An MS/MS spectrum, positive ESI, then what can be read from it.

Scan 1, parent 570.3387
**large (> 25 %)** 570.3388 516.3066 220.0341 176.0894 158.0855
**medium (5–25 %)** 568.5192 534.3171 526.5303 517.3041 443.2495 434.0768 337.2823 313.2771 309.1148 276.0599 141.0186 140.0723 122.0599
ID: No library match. No confident formula. Neutral losses: 2 H2O to 534.3171, 3 H2O to 516.3066. RT = 457 s

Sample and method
Sample origin: Mus musculus
MS platform: maXis
Preparation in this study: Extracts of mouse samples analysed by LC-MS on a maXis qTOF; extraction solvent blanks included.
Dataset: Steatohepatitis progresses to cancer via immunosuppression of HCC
Tags: HCC, NAFLD, NASH
